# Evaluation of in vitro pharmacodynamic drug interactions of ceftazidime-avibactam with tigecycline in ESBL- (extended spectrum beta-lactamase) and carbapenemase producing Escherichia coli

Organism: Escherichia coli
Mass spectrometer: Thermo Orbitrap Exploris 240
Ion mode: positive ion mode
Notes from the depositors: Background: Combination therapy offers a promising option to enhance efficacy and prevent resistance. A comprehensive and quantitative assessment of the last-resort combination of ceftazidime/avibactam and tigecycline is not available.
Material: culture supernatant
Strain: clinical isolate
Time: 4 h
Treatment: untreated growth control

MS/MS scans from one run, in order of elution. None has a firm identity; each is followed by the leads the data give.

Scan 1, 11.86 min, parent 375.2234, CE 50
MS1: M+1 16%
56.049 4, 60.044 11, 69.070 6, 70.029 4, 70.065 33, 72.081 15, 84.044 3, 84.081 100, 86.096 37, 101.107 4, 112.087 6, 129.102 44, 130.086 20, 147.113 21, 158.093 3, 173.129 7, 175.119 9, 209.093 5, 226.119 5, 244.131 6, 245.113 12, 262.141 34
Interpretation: C16H31N4O6+; most likely C16H30N4O6 as [M+H]+. No structure assigned.
Possible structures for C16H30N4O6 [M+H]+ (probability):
24% isoleucylaspartyllysine, CCC(C)C(N)C(=O)NC(CC(=O)O)C(=O)NC(CCCCN)C(=O)O
7% leucylaspartyllysine, CC(C)CC(N)C(=O)NC(CC(=O)O)C(=O)NC(CCCCN)C(=O)O
69% other
Peak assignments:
m/z 245.113 C10H17N2O5+ (loss of C6H14N2O)
m/z 226.119 C10H16N3O3+ (loss of C6H15NO3)
m/z 175.119 C6H15N4O2+
m/z 173.129 C8H17N2O2+
m/z 147.113 C6H15N2O2+
m/z 130.086 C6H12NO2+
m/z 129.102 C6H13N2O+
m/z 112.087 C5H10N3+
m/z 86.096 C5H12N+
m/z 84.081 C5H10N+
m/z 72.081 C4H10N+
m/z 70.065 C4H8N+
m/z 70.029 C3H4NO+
m/z 69.070 C5H9+
m/z 60.044 C2H6NO+

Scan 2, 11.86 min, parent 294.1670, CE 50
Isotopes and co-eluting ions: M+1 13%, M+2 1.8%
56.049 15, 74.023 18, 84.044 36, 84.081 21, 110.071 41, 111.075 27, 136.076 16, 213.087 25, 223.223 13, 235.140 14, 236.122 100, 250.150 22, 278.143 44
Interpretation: Composition C12H20N7O2+; not identified further. A better scan would help confirm this. Some main peaks are unassigned, so the spectrum may be mixed.

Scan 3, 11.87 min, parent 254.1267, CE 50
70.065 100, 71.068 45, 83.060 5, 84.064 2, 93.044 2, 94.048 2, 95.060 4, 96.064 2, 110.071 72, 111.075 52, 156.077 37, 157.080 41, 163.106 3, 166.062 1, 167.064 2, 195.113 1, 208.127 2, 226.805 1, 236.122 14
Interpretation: Small ions: 110.071 C5H8N3+, 83.060 C4H7N2+, 70.065 C4H8N+. The spectrum may be mixed.

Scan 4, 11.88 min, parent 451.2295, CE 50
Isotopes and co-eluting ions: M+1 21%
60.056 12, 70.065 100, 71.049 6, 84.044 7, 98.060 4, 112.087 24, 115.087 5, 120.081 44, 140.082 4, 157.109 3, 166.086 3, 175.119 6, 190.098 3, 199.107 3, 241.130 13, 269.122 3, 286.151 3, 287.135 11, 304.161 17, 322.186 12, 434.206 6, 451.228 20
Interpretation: Tentatively Arg-Phe-Glu, NC(N)=NCCCC(N)C(=O)NC(Cc1ccccc1)C(=O)NC(CCC(=O)O)C(=O)O or a related isomer (C20H30N6O6, [M+H]+).
Peak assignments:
m/z 451.228 precursor
m/z 304.161 C11H22N5O5+ (loss of C9H9NO)
m/z 287.135 C11H19N4O5+ (loss of C9H12N2O)
m/z 241.130 C10H17N4O3+
m/z 175.119 C6H15N4O2+
m/z 120.081 C8H10N+
m/z 115.087 C5H11N2O+
m/z 112.087 C5H10N3+
m/z 84.044 C4H6NO+
m/z 71.049 C4H7O+
m/z 70.065 C4H8N+

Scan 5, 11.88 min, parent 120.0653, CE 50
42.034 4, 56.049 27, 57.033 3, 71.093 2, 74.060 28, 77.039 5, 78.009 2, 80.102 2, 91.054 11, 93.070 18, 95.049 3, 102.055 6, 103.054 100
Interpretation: Composition C4H10NO3+; not identified further. The spectrum may be mixed.

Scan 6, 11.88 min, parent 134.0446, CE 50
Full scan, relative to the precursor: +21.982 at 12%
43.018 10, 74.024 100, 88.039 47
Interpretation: Tentatively Aspartic acid, NC(CC(=O)O)C(=O)O or a related isomer (C4H7NO4, [M+H]+).
Possible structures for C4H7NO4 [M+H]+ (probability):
48% Aspartic acid, NC(CC(=O)O)C(=O)O
3% 3-[formyl(hydroxy)amino]propanoic acid, O=CN(O)CCC(=O)O
49% other
Peak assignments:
m/z 88.039 C3H6NO2+ (loss of CH2O2)
m/z 74.024 C2H4NO2+ (loss of C2H4O2)
m/z 43.018 C2H3O+ (loss of C2H5NO3)

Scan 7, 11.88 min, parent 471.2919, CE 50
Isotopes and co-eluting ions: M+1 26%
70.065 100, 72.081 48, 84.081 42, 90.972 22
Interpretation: Composition C21H39N6O6+; not identified further. A better scan would help confirm this.
Peak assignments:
m/z 84.081 C5H10N+
m/z 72.081 C4H10N+
m/z 70.065 C4H8N+

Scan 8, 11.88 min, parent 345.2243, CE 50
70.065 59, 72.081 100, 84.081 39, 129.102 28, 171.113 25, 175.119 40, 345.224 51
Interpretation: Composition C14H29N6O4+; not identified further. A better scan would help confirm this.
Possible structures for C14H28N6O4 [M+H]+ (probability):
10% Val-Ala-Arg, CC(NC(=O)C(N)C(C)C)C(=O)NC(CCCN=C(N)N)C(=O)O
6% CCCC(NC(=O)C(C)N)C(=O)NC(CCCNC(=N)N)C(=O)O (in silico)
4% alanylvalylarginine, CC(N)C(=O)NC(C(=O)NC(CCCN=C(N)N)C(=O)O)C(C)C
80% other
Peak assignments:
m/z 345.224 precursor
m/z 175.119 C6H15N4O2+ (loss of C8H14N2O2)
m/z 171.113 C8H15N2O2+ (loss of C6H14N4O2)
m/z 129.102 C6H13N2O+
m/z 84.081 C5H10N+
m/z 72.081 C4H10N+
m/z 70.065 C4H8N+

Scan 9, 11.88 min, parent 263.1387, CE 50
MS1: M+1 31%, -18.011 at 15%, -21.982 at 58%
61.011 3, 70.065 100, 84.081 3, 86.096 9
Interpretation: C14H19N2O3+; most likely C14H18N2O3 as [M+H]+. No structure assigned. A better scan would help confirm this.
Peak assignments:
m/z 86.096 C5H12N+ (loss of C9H7NO3)
m/z 70.065 C4H8N+ (loss of C10H11NO3)

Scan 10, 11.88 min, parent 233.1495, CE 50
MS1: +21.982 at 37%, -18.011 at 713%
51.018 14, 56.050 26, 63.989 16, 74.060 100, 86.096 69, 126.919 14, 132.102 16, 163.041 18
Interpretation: C10H21N2O4+; most likely C10H20N2O4 as [M+H]+. No structure assigned.
Possible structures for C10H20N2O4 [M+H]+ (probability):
30% Threonylleucine, CC(C)CC(NC(=O)C(N)C(C)O)C(=O)O
10% Thr-Ile, CCC(C)C(NC(=O)C(N)C(C)O)C(=O)O
60% other
Peak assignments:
m/z 132.102 C6H14NO2+ (loss of C4H7NO2)
m/z 86.096 C5H12N+ (loss of C5H9NO4)
m/z 74.060 C3H8NO+ (loss of C7H13NO3)
m/z 56.050 C3H6N+ (loss of C7H15NO4)

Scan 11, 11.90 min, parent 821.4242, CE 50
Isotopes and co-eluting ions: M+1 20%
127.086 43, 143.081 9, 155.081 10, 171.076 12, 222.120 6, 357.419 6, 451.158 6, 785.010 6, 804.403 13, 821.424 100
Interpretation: Small ions: 171.076 C7H11N2O3+, 155.081 C7H11N2O2+, 143.081 C6H11N2O2+, 127.086 C6H11N2O+.

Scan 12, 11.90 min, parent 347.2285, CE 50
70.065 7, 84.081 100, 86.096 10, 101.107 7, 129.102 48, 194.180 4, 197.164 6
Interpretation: Tentatively Lys-Leu-Ser, CC(C)CC(NC(=O)C(N)CCCCN)C(=O)NC(CO)C(=O)O or a related isomer (C15H30N4O5, [M+H]+).
Possible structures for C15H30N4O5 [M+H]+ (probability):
21% Lys-Leu-Ser, CC(C)CC(NC(=O)C(N)CCCCN)C(=O)NC(CO)C(=O)O
5% Lys-Ile-Ser, CCC(C)C(NC(=O)C(N)CCCCN)C(=O)NC(CO)C(=O)O
74% other
Peak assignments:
m/z 197.164 C11H21N2O+ (loss of C4H10N2O4)
m/z 129.102 C6H13N2O+
m/z 101.107 C5H13N2+
m/z 86.096 C5H12N+
m/z 84.081 C5H10N+
m/z 70.065 C4H8N+

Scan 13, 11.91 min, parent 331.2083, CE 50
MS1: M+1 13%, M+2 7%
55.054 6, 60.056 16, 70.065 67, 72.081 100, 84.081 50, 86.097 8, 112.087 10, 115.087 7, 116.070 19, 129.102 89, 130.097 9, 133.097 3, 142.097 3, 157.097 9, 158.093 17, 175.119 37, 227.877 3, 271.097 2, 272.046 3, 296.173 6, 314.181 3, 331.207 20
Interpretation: Tentatively glycylvalylarginine, CC(C)C(NC(=O)CN)C(=O)NC(CCCN=C(N)N)C(=O)O or a related isomer (C13H26N6O4, [M+H]+).
Possible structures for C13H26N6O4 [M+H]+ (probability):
52% glycylvalylarginine, CC(C)C(NC(=O)CN)C(=O)NC(CCCN=C(N)N)C(=O)O
48% other
Peak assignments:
m/z 331.207 precursor
m/z 175.119 C6H15N4O2+ (loss of C7H12N2O2)
m/z 158.093 C6H12N3O2+ (loss of C7H15N3O2)
m/z 157.097 C7H13N2O2+ (loss of C6H14N4O2)
m/z 130.097 C5H12N3O+
m/z 129.102 C6H13N2O+
m/z 116.070 C5H10NO2+
m/z 115.087 C5H11N2O+
m/z 112.087 C5H10N3+
m/z 86.097 C5H12N+
m/z 84.081 C5H10N+
m/z 72.081 C4H10N+
m/z 70.065 C4H8N+
m/z 55.054 C4H7+

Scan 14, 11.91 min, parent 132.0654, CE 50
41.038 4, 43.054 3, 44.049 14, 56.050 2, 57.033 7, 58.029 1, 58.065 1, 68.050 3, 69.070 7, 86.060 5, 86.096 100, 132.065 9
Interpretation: Composition C5H10NO3+; not identified further. Some main peaks are unassigned, so the spectrum may be mixed. The spectrum may be mixed.

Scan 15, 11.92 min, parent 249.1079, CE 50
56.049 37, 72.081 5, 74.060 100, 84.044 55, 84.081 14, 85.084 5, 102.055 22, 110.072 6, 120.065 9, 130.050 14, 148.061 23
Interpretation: [M+H]+ of C9H16N2O6; probably Thr-Glu, CC(O)C(N)C(=O)NC(CCC(=O)O)C(=O)O or a near isomer. Likely class: Carboxylic acids and derivatives.
Possible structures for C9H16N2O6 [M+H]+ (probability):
71% Thr-Glu, CC(O)C(N)C(=O)NC(CCC(=O)O)C(=O)O
29% other
Peak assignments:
m/z 148.061 C5H10NO4+ (loss of C4H7NO2)
m/z 130.050 C5H8NO3+ (loss of C4H9NO3)
m/z 120.065 C4H10NO3+ (loss of C5H7NO3)
m/z 102.055 C4H8NO2+ (loss of C5H9NO4)
m/z 84.081 C5H10N+ (loss of C4H7NO6)
m/z 84.044 C4H6NO+ (loss of C5H11NO5)
m/z 74.060 C3H8NO+ (loss of C6H9NO5)
m/z 72.081 C4H10N+ (loss of C5H7NO6)
m/z 56.049 C3H6N+ (loss of C6H11NO6)

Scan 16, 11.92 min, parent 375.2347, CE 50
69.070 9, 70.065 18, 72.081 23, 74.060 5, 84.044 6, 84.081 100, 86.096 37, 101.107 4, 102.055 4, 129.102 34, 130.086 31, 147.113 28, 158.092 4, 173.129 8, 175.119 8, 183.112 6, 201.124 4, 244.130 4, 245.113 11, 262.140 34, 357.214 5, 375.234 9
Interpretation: C15H31N6O5+; most likely C15H30N6O5 as [M+H]+. No structure assigned. The spectrum may be mixed.
Peak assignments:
m/z 375.234 precursor
m/z 262.140 C10H20N3O5+ (loss of C5H11N3)
m/z 245.113 C10H17N2O5+ (loss of C5H14N4)
m/z 244.130 C10H18N3O4+ (loss of C5H13N3O)
m/z 201.124 C9H17N2O3+ (loss of C6H14N4O2)
m/z 183.112 C9H15N2O2+ (loss of C6H16N4O3)
m/z 175.119 C6H15N4O2+
m/z 173.129 C8H17N2O2+
m/z 147.113 C6H15N2O2+
m/z 130.086 C6H12NO2+
m/z 129.102 C6H13N2O+
m/z 102.055 C4H8NO2+
m/z 101.107 C5H13N2+
m/z 86.096 C5H12N+
m/z 84.081 C5H10N+
m/z 84.044 C4H6NO+
m/z 74.060 C3H8NO+
m/z 72.081 C4H10N+
m/z 70.065 C4H8N+
m/z 69.070 C5H9+

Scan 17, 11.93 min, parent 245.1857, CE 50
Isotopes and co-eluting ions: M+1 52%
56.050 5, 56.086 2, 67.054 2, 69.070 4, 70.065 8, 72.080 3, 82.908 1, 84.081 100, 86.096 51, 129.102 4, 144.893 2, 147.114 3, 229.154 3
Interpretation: Small ions: 86.096 C5H12N+, 84.081 C5H10N+, 70.065 C4H8N+, 56.050 C3H6N+.

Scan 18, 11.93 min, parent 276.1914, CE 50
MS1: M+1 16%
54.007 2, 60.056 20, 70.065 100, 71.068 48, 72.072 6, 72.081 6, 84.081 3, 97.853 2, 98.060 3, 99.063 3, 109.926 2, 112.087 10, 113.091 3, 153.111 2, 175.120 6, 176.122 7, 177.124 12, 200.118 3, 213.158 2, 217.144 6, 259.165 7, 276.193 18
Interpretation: Small ions: 112.087 C5H10N3+, 72.081 C4H10N+, 70.065 C4H8N+.

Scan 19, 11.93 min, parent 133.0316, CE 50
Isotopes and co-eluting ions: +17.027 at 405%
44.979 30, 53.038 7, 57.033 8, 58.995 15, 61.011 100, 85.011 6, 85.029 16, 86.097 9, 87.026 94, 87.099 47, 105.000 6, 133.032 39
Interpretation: C5H9O2S+; most likely C5H8O2S as [M+H]+. No structure assigned.
Possible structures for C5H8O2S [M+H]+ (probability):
19% 3-methylsulfanyloxolan-2-one, CSC1CCOC1=O
81% other
Peak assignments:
m/z 133.032 precursor
m/z 105.000 C3H5O2S+ (loss of C2H4)
m/z 87.026 C4H7S+ (loss of CH2O2)
m/z 85.029 C4H5O2+ (loss of CH4S)
m/z 85.011 C4H5S+ (loss of CH4O2)
m/z 61.011 C2H5S+ (loss of C3H4O2)
m/z 58.995 C2H3S+ (loss of C3H6O2)
m/z 57.033 C3H5O+ (loss of C2H4OS)
m/z 53.038 C4H5+ (loss of CH4O2S)
m/z 44.979 CHS+ (loss of C4H8O2)

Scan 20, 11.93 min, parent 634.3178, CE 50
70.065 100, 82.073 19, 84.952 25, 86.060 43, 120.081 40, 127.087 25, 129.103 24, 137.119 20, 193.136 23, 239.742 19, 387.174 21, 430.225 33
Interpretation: C29H44N7O9+; most likely C29H43N7O9 as [M+H]+. No structure assigned. A better scan would help confirm this.
Peak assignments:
m/z 430.225 C13H32N7O9+
m/z 387.174 C15H25N5O7+•
m/z 129.103 C6H13N2O+
m/z 127.087 C6H11N2O+
m/z 120.081 C8H10N+
m/z 86.060 C4H8NO+
m/z 70.065 C4H8N+

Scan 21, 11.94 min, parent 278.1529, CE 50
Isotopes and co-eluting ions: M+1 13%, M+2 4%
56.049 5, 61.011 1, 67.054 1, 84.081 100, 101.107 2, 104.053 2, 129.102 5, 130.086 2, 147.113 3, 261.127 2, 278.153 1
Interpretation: Tentatively Lys-Met, CSCCC(NC(=O)C(N)CCCCN)C(=O)O or a related isomer (C11H23N3O3S, [M+H]+).
Possible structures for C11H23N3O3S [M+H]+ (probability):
43% Lys-Met, CSCCC(NC(=O)C(N)CCCCN)C(=O)O
5% methionyllysine, CSCCC(N)C(=O)NC(CCCCN)C(=O)O
52% other
Peak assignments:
m/z 278.153 precursor
m/z 129.102 C6H13N2O+ (loss of C5H11NO2S)
m/z 84.081 C5H10N+ (loss of C6H14N2O3S)
m/z 56.049 C3H6N+

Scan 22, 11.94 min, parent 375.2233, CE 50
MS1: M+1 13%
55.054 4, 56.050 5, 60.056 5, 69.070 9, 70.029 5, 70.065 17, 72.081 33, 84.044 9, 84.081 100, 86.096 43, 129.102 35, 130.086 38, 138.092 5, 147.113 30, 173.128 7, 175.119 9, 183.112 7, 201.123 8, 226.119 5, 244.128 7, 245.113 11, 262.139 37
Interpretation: C16H31N4O6+; most likely C16H30N4O6 as [M+H]+. No structure assigned.
Possible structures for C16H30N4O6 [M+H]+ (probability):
24% isoleucylaspartyllysine, CCC(C)C(N)C(=O)NC(CC(=O)O)C(=O)NC(CCCCN)C(=O)O
7% leucylaspartyllysine, CC(C)CC(N)C(=O)NC(CC(=O)O)C(=O)NC(CCCCN)C(=O)O
69% other
Peak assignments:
m/z 262.139 C10H20N3O5+ (loss of C6H11NO)
m/z 245.113 C10H17N2O5+ (loss of C6H14N2O)
m/z 244.128 C10H18N3O4+ (loss of C6H13NO2)
m/z 226.119 C10H16N3O3+ (loss of C6H15NO3)
m/z 201.123 C9H17N2O3+ (loss of C7H14N2O3)
m/z 183.112 C9H15N2O2+ (loss of C7H16N2O4)
m/z 175.119 C6H15N4O2+
m/z 173.128 C8H17N2O2+
m/z 147.113 C6H15N2O2+
m/z 138.092 C8H12NO+
m/z 130.086 C6H12NO2+
m/z 129.102 C6H13N2O+
m/z 86.096 C5H12N+
m/z 84.081 C5H10N+
m/z 84.044 C4H6NO+
m/z 72.081 C4H10N+
m/z 70.065 C4H8N+
m/z 70.029 C3H4NO+
m/z 69.070 C5H9+
m/z 56.050 C3H6N+
